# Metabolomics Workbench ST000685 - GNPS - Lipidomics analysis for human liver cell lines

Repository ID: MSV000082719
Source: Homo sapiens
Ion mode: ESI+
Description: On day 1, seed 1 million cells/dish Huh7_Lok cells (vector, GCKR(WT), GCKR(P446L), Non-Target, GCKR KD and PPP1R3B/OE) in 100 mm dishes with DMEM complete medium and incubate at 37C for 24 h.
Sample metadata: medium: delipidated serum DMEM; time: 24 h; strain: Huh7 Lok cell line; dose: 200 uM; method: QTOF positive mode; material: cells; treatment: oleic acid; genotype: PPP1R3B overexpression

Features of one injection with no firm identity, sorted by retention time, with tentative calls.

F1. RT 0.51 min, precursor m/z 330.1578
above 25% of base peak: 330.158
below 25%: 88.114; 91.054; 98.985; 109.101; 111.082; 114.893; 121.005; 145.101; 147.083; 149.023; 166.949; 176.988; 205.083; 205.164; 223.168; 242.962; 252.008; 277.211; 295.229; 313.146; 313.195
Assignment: Fragments with one fitting formula: 109.101 C8H13+, 91.054 C7H7+. Often a marker: 91.054 (benzyl or tropylium); isomers are possible. Formula: undetermined. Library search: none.

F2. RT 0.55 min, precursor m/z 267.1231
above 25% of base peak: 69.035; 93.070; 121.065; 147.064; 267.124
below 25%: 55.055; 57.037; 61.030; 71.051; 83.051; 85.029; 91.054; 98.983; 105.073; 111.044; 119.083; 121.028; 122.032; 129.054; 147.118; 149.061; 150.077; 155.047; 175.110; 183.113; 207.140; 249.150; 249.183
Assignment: Best ion formula, uncertain: C14H19O5+. The call may need more than this one scan.
Peak assignments: 267.124: precursor; 147.064: C6H11O4+; 129.054: C6H9O3+; 121.065: C8H9O+; 121.028: C7H5O2+; 111.044: C6H7O2+; 93.070: C7H9+; 91.054: C7H7+; 85.029: C4H5O2+

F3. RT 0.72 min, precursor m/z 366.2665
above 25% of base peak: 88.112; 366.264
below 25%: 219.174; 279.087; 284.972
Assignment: Best ion formula, uncertain: C21H36NO4+.
Peak assignments: 366.264: precursor; 219.174: C15H23O+; 88.112: C5H14N+

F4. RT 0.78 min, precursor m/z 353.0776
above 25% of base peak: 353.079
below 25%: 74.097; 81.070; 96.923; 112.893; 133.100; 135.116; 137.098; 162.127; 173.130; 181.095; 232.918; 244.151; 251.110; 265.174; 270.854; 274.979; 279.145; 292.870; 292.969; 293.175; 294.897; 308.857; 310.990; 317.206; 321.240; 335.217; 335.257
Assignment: Fragments with one fitting formula: 162.127 C11H16N+, 135.116 C10H15+, 81.070 C6H9+, 74.097 C4H12N+. Formula: undetermined. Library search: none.

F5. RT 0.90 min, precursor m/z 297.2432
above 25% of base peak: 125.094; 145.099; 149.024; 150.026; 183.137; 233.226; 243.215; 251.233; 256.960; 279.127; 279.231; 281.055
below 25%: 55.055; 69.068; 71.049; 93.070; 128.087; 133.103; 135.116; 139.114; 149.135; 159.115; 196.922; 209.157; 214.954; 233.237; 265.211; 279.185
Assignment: Losses from the precursor: H2O to 279.231, CH2O2 + H2O to 233.226. Fragments with one fitting formula: 135.116 C10H15+, 93.070 C7H9+, 71.049 C4H7O+. Formula: undetermined. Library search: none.

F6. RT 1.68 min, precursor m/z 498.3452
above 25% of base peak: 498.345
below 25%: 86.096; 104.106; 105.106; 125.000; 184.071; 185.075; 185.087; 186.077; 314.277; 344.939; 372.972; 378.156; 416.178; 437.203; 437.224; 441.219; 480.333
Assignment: Losses from the precursor: H2O to 480.333. Fragments with one fitting formula: 104.106 C5H14NO+, 86.096 C5H12N+. Often a marker: 104.106 (choline); isomers are possible. Formula: undetermined. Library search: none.

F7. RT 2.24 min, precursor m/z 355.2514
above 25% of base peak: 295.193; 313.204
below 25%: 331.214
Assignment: Losses from the precursor: C3H6 to 313.204. Tentative formulas, best first: C19H36N2O2P+ (score 0.38, explains 78%). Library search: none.

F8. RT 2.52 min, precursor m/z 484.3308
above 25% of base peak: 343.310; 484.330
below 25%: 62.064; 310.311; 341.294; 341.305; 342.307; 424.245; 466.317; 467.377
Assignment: Losses from the precursor: H2O to 466.317, C2H8NO4P to 343.310. Formula: undetermined. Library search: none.

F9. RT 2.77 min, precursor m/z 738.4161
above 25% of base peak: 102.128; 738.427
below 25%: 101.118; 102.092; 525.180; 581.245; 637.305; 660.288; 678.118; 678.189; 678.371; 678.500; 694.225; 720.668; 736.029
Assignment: Fragments with one fitting formula: 102.128 C6H16N+, 102.092 C5H12NO+. Formula: undetermined. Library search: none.

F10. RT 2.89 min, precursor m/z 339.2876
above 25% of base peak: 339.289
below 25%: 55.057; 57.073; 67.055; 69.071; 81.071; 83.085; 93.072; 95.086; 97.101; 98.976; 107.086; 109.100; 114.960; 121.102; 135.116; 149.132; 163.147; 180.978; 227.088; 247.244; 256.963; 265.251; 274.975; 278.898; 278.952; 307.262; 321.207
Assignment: Ion formula C21H39O3+; adduct and structure open.

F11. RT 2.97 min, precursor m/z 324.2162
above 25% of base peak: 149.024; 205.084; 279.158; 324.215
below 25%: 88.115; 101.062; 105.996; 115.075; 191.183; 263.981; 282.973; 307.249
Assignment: Best ion formula, uncertain: C18H30NO4+. The call may need more than this one scan.
Peak assignments: 324.215: precursor; 279.158: C16H23O4+ loss of C2H7N; 149.024: C8H5O3+; 115.075: C6H11O2+

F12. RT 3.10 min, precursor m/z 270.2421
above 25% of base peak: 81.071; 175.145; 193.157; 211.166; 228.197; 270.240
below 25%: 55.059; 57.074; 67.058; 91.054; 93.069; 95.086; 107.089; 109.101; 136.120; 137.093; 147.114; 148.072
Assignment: Fragments with one fitting formula: 109.101 C8H13+, 95.086 C7H11+. Formula: undetermined. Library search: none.

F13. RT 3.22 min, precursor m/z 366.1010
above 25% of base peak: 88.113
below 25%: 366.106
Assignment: Best ion formula, uncertain: C20H17ClN3O2+.

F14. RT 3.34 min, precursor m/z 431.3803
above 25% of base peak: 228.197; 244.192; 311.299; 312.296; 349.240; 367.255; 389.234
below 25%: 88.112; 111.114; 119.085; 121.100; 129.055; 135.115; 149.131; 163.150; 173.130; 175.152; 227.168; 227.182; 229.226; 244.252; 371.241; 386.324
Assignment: Fragments with one fitting formula: 119.085 C9H11+, 88.112 C5H14N+. Formula: undetermined. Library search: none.

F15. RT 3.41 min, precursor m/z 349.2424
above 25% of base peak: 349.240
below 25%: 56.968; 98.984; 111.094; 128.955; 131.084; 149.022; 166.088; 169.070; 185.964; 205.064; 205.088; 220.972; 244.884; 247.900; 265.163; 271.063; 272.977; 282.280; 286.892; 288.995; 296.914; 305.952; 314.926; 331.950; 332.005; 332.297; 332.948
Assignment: Formula: undetermined. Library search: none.

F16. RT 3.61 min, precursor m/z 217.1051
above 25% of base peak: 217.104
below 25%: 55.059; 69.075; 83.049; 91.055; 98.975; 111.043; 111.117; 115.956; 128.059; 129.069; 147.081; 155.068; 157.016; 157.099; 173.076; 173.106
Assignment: Fragments with one fitting formula: 129.069 C10H9+, 111.117 C8H15+. Formula: undetermined. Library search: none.

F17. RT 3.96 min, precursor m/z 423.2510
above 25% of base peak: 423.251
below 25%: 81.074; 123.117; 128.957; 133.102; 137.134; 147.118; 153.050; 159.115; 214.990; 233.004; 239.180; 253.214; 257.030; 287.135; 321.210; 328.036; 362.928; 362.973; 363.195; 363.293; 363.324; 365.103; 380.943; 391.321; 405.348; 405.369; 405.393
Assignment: Fragments with one fitting formula: 133.102 C10H13+, 123.117 C9H15+. Formula: undetermined. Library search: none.

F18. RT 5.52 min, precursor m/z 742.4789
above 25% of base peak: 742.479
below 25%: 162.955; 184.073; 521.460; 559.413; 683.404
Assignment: Losses from the precursor: C3H9N to 683.404. Tentative formulas, best first: C38H74KNO8P+ (score 0.44, explains 100%). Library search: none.

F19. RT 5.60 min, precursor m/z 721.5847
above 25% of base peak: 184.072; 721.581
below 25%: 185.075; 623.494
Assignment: Ion C39H82N2O7P+, likely [M+H]+ of C39H81N2O7P; structure open.
Peak assignments: 721.581: precursor; 623.494: C36H68N2O4P+ loss of C3H14O3; 184.072: C5H15NO4P+
